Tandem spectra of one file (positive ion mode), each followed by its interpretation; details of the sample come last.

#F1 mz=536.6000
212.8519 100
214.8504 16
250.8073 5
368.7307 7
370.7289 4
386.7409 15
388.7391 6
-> Reads as inorganic or metal-containing ion. Eluted at 0.3 min.

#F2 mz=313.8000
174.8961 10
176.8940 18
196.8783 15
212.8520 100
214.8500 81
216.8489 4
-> Reads as inorganic or metal-containing ion. Eluted at 0.3 min.

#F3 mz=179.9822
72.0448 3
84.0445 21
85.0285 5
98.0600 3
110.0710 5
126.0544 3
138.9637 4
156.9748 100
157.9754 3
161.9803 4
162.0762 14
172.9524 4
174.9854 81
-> Reads as inorganic or metal-containing ion. Eluted at 0.3 min.

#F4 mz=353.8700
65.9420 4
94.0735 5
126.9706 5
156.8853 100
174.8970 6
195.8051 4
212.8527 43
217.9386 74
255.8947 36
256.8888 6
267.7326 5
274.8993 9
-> Reads as inorganic or metal-containing ion. Eluted at 0.3 min.

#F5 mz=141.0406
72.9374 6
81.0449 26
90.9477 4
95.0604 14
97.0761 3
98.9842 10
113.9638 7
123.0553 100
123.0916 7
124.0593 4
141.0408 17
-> Ion formula C4H5N4O2+; adduct and structure open. Possibly formed in the source. Some main peaks are unassigned, so the spectrum may be mixed. Eluted at 0.3 min.

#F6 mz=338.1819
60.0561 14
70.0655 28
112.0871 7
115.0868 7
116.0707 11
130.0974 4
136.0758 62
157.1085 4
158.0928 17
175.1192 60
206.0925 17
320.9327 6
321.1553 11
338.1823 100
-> Likely Kyotorphin, N=C(N)NCCCC(NC(=O)C(N)Cc1ccc(O)cc1)C(=O)O or a close isomer (C15H23N5O4, [M+H]+). Likely class: Carboxylic acids and derivatives. Eluted at 0.3 min.
Possible structures for C15H23N5O4 [M+H]+ (probability): 81% Kyotorphin, N=C(N)NCCCC(NC(=O)C(N)Cc1ccc(O)cc1)C(=O)O; 19% other
Annotated peaks: 70.0655: C4H8N+; 112.0871: C5H10N3+; 115.0868: C5H11N2O+; 116.0707: C5H10NO2+; 130.0974: C5H12N3O+; 136.0758: C8H10NO+; 157.1085: C6H13N4O+ (loss of C9H11NO3); 158.0928: C6H12N3O2+ (loss of C9H12N2O2); 175.1192: C6H15N4O2+ (loss of C9H9NO2); 206.0925: C10H12N3O2+ (loss of C5H12N2O2); 321.1553: C15H21N4O4+ (loss of NH3); 338.1823: C15H24N5O4+ precursor

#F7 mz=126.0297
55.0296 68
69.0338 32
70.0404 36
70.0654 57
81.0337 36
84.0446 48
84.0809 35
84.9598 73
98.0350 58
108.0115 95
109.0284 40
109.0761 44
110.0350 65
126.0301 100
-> Neutral losses: CO to 98.0350. Low-mass fragments fit 110.0350 C4H4N3O+, 109.0284 C6H5O2+, 98.0350 C3H4N3O+, 81.0337 C5H5O+, 70.0404 C2H4N3+, 69.0338 C4H5O+. No formula scored well. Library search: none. Eluted at 0.3 min.

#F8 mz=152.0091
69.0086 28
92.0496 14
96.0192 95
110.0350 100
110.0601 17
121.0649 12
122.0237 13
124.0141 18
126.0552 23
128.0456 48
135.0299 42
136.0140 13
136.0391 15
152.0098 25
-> Tentative composition C5H2N3O3+. Another ion of the same compound would help confirm this. Eluted at 0.4 min.

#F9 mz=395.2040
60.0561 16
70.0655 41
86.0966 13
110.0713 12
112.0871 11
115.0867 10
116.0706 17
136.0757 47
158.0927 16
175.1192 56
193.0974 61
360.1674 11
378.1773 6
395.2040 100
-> [M+H]+ of C17H26N6O5; a weak lead is Tyr-Gly-Arg, NC(N)=NCCCC(NC(=O)CNC(=O)C(N)Cc1ccc(O)cc1)C(=O)O or something close to it. Likely class: Polypeptides. Eluted at 0.4 min.
Annotated peaks: 70.0655: C4H8N+; 86.0966: C5H12N+; 110.0713: C5H8N3+; 112.0871: C5H10N3+; 115.0867: C5H11N2O+; 116.0706: C5H10NO2+; 136.0757: C8H10NO+; 158.0927: C6H12N3O2+; 175.1192: C6H15N4O2+; 193.0974: C10H13N2O2+; 360.1674: C17H22N5O4+ (loss of H2O + NH3); 378.1773: C17H24N5O5+ (loss of NH3); 395.2040: C17H27N6O5+ precursor

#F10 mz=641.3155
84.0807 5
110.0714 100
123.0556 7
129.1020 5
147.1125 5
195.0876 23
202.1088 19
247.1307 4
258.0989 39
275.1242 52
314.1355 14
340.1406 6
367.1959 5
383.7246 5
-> Tentative composition C29H41N10O7+. Eluted at 0.4 min.
Possible structures for C29H40N10O7 [M+H]+ (probability): 8% NCCCCC(NC(=O)CNC(=O)C(Cc1cnc[nH]1)NC(=O)C(N)Cc1cnc[nH]1)C(=O)NC(Cc1ccc(O)cc1)C(=O)O (in silico); 4% NCCCCC(NC(=O)C(Cc1ccc(O)cc1)NC(=O)CNC(=O)C(Cc1cnc[nH]1)NC(=O)C(N)Cc1cnc[nH]1)C(=O)O; 88% other
Annotated peaks: 84.0807: C5H10N+; 110.0714: C5H8N3+; 123.0556: C6H7N2O+; 129.1020: C6H13N2O+; 147.1125: C6H15N2O2+; 195.0876: C8H11N4O2+; 202.1088: C10H12N5+; 247.1307: C11H15N6O+; 258.0989: C12H12N5O2+; 275.1242: C11H19N2O6+; 340.1406: C17H18N5O3+; 367.1959: C13H23N10O3+

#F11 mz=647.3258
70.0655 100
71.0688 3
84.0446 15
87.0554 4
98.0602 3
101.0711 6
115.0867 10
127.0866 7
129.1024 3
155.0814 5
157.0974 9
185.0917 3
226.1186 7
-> Low-mass fragments fit 157.0974 C7H13N2O2+, 127.0866 C6H11N2O+, 115.0867 C5H11N2O+, 101.0711 C4H9N2O+, 84.0446 C4H6NO+, 70.0655 C4H8N+. No formula scored well. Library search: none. Eluted at 2.4 min.

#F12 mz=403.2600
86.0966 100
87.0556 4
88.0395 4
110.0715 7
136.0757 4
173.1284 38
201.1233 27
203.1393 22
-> Low-mass fragments fit 173.1284 C8H17N2O2+, 110.0715 C5H8N3+, 86.0966 C5H12N+. Formula candidates: C23H35N2O4+ (73% of fragment height). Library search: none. Eluted at 2.5 min.

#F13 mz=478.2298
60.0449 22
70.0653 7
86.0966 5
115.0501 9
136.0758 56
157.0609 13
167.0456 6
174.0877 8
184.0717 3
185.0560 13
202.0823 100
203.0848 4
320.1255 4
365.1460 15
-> Low-mass fragments fit 174.0877 C6H12N3O3+, 157.0609 C6H9N2O3+, 136.0758 C8H10NO+, 115.0501 C4H7N2O2+, 86.0966 C5H12N+, 70.0653 C4H8N+, 60.0449 C2H6NO+. Formula candidates: C22H32N5O7+ (97% of fragment height). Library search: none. Eluted at 2.6 min.

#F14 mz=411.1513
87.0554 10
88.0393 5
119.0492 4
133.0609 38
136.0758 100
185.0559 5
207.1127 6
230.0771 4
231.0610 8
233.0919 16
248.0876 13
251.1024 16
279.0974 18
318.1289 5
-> [M+H]+ of C17H22N4O8; a weak lead is Tyr-Asp-Asn, NC(=O)CC(NC(=O)C(CC(=O)O)NC(=O)C(N)Cc1ccc(O)cc1)C(=O)O or something close to it. Likely class: Polypeptides. Eluted at 2.6 min.
Possible structures for C17H22N4O8 [M+H]+ (probability): 38% Tyr-Asp-Asn, NC(=O)CC(NC(=O)C(CC(=O)O)NC(=O)C(N)Cc1ccc(O)cc1)C(=O)O; 62% other
Annotated peaks: 87.0554: C3H7N2O+; 88.0393: C3H6NO2+; 119.0492: C8H7O+; 133.0609: C4H9N2O3+; 136.0758: C8H10NO+; 185.0559: C7H9N2O4+; 207.1127: C11H15N2O2+; 230.0771: C8H12N3O5+ (loss of C9H11NO3); 231.0610: C8H11N2O6+ (loss of C9H12N2O2); 233.0919: C12H13N2O3+ (loss of C5H10N2O5); 248.0876: C8H14N3O6+ (loss of C9H9NO2); 251.1024: C12H15N2O4+ (loss of C5H8N2O4); 279.0974: C13H15N2O5+ (loss of C4H8N2O3); 318.1289: C12H20N3O7+ (loss of C5H3NO)

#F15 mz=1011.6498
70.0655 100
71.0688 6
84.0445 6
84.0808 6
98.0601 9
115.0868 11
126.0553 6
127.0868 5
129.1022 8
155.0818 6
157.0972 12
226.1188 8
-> Low-mass fragments fit 157.0972 C7H13N2O2+, 155.0818 C7H11N2O2+, 129.1022 C6H13N2O+, 127.0868 C6H11N2O+, 126.0553 C6H8NO2+, 115.0868 C5H11N2O+, 98.0601 C5H8NO+, 84.0808 C5H10N+, 84.0445 C4H6NO+, 70.0655 C4H8N+. No formula scored well. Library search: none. Eluted at 2.6 min.

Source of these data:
Organism: Homo sapiens
Mass spectrometer: Q Exactive
Extract: 80% methanol
Time: waking
Material: saliva
Data set: SEED - Saliva Dataset
